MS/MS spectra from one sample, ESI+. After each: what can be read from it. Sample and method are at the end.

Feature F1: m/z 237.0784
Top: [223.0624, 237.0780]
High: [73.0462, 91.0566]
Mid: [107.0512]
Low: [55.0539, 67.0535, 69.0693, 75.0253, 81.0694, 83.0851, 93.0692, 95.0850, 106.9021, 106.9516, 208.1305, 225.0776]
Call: Likely siloxane background ion. RT 14.5 min.

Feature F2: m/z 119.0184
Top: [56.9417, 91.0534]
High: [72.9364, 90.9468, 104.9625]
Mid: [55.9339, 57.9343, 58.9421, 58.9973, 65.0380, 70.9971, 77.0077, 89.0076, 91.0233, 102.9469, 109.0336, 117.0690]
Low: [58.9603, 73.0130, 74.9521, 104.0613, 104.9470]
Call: Likely inorganic or metal-containing ion. This scan alone may not settle the call. RT 14.6 min.

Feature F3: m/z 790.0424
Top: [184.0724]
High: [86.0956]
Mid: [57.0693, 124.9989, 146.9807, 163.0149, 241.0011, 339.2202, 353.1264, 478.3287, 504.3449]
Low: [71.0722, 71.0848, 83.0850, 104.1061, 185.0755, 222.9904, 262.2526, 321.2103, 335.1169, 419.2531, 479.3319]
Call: Small ions: 104.1061 C5H14NO+, 86.0956 C5H12N+, 71.0848 C5H11+, 57.0693 C4H9+. No formula scored well. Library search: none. RT 14.4 min.

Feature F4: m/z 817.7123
Top: [184.0725 [C5H15NO4P+]]
Mid: [86.0957 [C5H12N+], 146.9809]
Low: [55.0538 [C4H7+], 57.0330, 57.0694 [C4H9+], 60.0803, 69.0693 [C5H9+], 71.0723, 71.0850, 83.0847, 85.1006, 97.1004, 98.9837, 104.1062, 111.1161, 124.9990 [C2H6O4P+], 304.1838, 634.5245, 758.5187]
Call: Ion C47H98N2O6P+, likely [M+H]+ of C47H97N2O6P; structure open. This scan alone may not settle the call. RT 14.6 min.

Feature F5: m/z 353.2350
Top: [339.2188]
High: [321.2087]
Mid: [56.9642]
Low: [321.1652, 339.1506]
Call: Neutral losses: CH4O to 321.2087. Ranked ion formulas (unconfirmed): C18H33N4OS+ 0.46. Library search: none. RT 14.6 min.

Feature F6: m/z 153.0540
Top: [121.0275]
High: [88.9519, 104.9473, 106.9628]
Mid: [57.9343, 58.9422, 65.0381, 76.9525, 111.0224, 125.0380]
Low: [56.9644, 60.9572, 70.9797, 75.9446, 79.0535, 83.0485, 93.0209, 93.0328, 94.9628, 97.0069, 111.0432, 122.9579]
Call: Ion C8H9O3+, likely [M+H]+ of C8H8O3; structure open. Some main peaks are unassigned, so the spectrum may be mixed. RT 14.6 min.

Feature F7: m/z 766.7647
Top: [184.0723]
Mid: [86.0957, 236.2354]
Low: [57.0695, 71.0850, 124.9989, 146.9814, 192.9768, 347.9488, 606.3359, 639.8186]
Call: Small ions: 86.0957 C5H12N+, 71.0850 C5H11+, 57.0695 C4H9+. No formula scored well. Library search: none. RT 14.6 min.

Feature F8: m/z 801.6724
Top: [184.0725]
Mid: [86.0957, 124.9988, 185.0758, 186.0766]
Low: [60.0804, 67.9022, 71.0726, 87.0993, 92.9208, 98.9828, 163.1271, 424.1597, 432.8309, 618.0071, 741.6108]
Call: Likely the lipid SM 41:2;O2 (C46H91N2O6P, [M+H]+). The selected precursor is its M+2 isotope peak. RT 14.5 min.

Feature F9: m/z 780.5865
Top: [86.0957 [C5H12N+], 184.0724 [C5H15NO4P+]]
Mid: [71.0723, 81.0692 [C6H9+], 95.0848 [C7H11+], 104.1062 [C5H14NO+], 124.9990 [C2H6O4P+], 163.0146 [C5H8O4P+], 478.3290, 479.3328, 504.3452, 505.3481]
Low: [57.0694 [C4H9+], 67.0536 [C5H7+], 69.0693 [C5H9+], 72.0801 [C4H10N+], 83.0848 [C6H11+], 87.0991, 180.9566, 181.0253 [C5H10O5P+], 198.9670, 597.5400]
Call: Tentative composition C45H83NO7P+. RT 14.4 min.

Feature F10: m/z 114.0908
Top: [114.0904 [C6H12NO+ (precursor)]]
High: [68.0489 [C4H6N+ (C2H6O lost)]]
Mid: [70.0645 [C4H8N+ (C2H4O lost)], 84.0800 [C5H10N+ (CH2O lost)], 86.0705]
Low: [54.0335 [C3H4N+ (C3H8O lost)], 55.0174 [C3H3O+ (C3H9N lost)], 55.0538 [C4H7+ (C2H5NO lost)], 56.0490 [C3H6N+ (C3H6O lost)], 58.0648 [C3H8N+ (C3H4O lost)], 69.0693 [C5H9+ (CH3NO lost)], 71.0487 [C4H7O+ (C2H5N lost)], 72.0439 [C3H6NO+ (C3H6 lost)], 72.0799 [C4H10N+ (C2H2O lost)], 79.0538 [C6H7+ (H2O + NH3 lost)], 82.0283, 86.0591 [C4H8NO+ (C2H4 lost)], 96.0437]
Call: Ion C6H12NO+, likely [M+H]+ of C6H11NO; structure open. RT 14.5 min.
Possible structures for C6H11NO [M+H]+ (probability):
  Caprolactam, OC1=NCCCCC1, p=33%
  2-imino-4-methylpentanal, CC(C)CC(=N)C=O, p=5%
  2-iminohexanal, CCCCC(=N)C=O, p=5%
  something else, p=57%

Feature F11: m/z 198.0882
Top: [86.0956 [C5H12N+], 139.0145 [C3H8O4P+ (C3H9N lost)]]
Mid: [60.0803 [C3H10N+], 71.0727, 112.9989 [CH6O4P+ (C5H11N lost)], 198.0884 [C6H17NO4P+ (precursor)]]
Low: [169.9133, 184.0719 [C5H15NO4P+ (CH2 lost)]]
Call: Composition C6H17NO4P+; not identified further. RT 14.6 min.
Possible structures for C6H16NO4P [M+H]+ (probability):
  2-[hydroxy(methoxy)phosphoryl]oxyethyl-trimethylazanium, COP(=O)([O-])OCC[N+](C)(C)C, p=30%
  something else, p=70%

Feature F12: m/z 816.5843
Top: [86.0957 [C5H12N+], 146.9809]
High: [57.0694 [C4H9+], 69.0693 [C5H9+], 83.0848 [C6H11+], 184.0725 [C5H15NO4P+], 757.5148]
Mid: [55.0538 [C4H7+], 57.0330 [C3H5O+], 71.0723, 71.0849 [C5H11+], 85.1004 [C6H13+], 97.1004 [C7H13+], 111.1161 [C8H15+], 611.5413, 633.5220 [C46H67N+•]]
Low: [56.0490 [C3H6N+], 67.0536 [C5H7+], 81.0692 [C6H9+], 95.0847 [C7H11+], 124.9988 [C2H6O4P+], 816.5874 [C48H83NO7P+ (precursor)]]
Call: Tentative composition C48H83NO7P+. This ion alone may not settle the call. RT 14.6 min.

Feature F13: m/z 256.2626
Top: [256.2623 [C16H34NO+ (precursor)]]
Mid: [57.0694 [C4H9+], 88.0748 [C4H10NO+], 102.0906 [C5H12NO+]]
Low: [57.9314, 61.9440, 69.0692 [C5H9+], 116.1062 [C6H14NO+]]
Call: Likely Palmitamide, CCCCCCCCCCCCCCCC(N)=O or a close isomer (C16H33NO, [M+H]+). RT 14.6 min.
Possible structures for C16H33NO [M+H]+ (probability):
  Palmitamide, CCCCCCCCCCCCCCCC(N)=O, p=44%
  something else, p=56%

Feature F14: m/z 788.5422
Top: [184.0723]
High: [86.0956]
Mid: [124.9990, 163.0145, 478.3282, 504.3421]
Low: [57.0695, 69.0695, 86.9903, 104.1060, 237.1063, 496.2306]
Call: Small ions: 104.1060 C5H14NO+, 86.0956 C5H12N+, 69.0695 C5H9+, 57.0695 C4H9+. No formula scored well. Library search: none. RT 14.6 min.

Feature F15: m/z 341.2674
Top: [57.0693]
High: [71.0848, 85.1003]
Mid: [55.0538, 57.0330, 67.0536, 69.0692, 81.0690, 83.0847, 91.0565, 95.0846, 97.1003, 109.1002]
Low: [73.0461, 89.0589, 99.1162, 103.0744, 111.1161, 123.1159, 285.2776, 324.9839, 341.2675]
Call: Ranked ion formulas (unconfirmed): C20H37O4+ 0.89. If C20H37O4+: fragment formulas: 123.1159 C9H15+, 109.1002 C8H13+, 97.1003 C7H13+, 95.0846 C7H11+, 85.1003 C6H13+, 83.0847 C6H11+, 81.0690 C6H9+, 71.0848 C5H11+, 69.0692 C5H9+, 67.0536 C5H7+, 57.0693 C4H9+, 57.0330 C3H5O+, 55.0538 C4H7+. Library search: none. RT 14.6 min.

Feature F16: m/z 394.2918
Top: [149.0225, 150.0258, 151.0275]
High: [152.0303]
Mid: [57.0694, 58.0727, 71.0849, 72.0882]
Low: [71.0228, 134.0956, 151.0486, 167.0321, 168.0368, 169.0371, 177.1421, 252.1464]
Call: Small ions: 71.0849 C5H11+, 57.0694 C4H9+. No formula scored well. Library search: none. RT 14.4 min.

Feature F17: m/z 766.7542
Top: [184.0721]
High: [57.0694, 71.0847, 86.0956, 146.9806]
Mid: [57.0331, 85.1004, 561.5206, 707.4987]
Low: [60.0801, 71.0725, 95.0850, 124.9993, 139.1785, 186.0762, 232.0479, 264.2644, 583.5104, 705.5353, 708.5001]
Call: Small ions: 95.0850 C7H11+, 86.0956 C5H12N+, 85.1004 C6H13+, 71.0847 C5H11+, 60.0801 C3H10N+, 57.0694 C4H9+, 57.0331 C3H5O+. No formula scored well. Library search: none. RT 14.4 min.

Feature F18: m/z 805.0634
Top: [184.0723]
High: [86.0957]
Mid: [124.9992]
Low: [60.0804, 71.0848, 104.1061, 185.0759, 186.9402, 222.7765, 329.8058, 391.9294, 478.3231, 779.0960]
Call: Small ions: 86.0957 C5H12N+, 60.0804 C3H10N+. No formula scored well. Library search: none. RT 14.5 min.

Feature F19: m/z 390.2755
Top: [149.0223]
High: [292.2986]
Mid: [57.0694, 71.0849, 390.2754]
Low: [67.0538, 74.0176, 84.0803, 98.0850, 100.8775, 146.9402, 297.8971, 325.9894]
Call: Composition C20H41NO4P+; not identified further. This scan alone may not settle the call. RT 14.4 min.

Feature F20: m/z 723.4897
Top: [146.9806 [C2H5NaO4P+]]
Mid: [577.5167, 599.4981 [C37H68NaO4+]]
Low: [55.0537, 57.0693 [C4H9+], 67.0536, 69.0692 [C5H9+], 71.0848 [C5H11+], 81.0691 [C6H9+], 83.0847 [C6H11+], 85.1002, 93.0689, 95.0846 [C7H11+], 97.1002, 109.1002, 121.0998, 123.1161, 135.1159, 164.9912, 239.2354, 265.2526, 723.4917 [C39H73NaO8P+ (precursor)]]
Call: Tentative composition C39H73NaO8P+. This ion alone may not settle the call. RT 14.6 min.

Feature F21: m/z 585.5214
Top: [57.0694 [C4H9+], 71.0849 [C5H11+]]
High: [57.0330 [C3H5O+], 85.1004 [C6H13+]]
Low: [55.0538, 67.0537 [C5H7+], 69.0693, 75.0435, 79.0535, 81.0692 [C6H9+], 83.0849, 91.0534, 93.0691, 95.0848 [C7H11+], 99.1160 [C7H15+], 105.0691, 113.1317, 119.0847, 121.1003, 133.1002, 390.2979, 585.5212 [C39H69O3+ (precursor)]]
Call: Tentative composition C39H69O3+. This ion alone may not settle the call. RT 14.4 min.

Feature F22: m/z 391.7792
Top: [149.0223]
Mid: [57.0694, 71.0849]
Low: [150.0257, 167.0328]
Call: Small ions: 71.0849 C5H11+, 57.0694 C4H9+. No formula scored well. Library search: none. RT 14.5 min.

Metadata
Source: Homo sapiens
MS platform: Orbitrap Fusion Lumos
Method: C18 HSS T3, positive mode
Group: suite 3 material A
Material: plasma (NIST RM 8231 suite)
Extract: cold ethanol protein precipitation
Study: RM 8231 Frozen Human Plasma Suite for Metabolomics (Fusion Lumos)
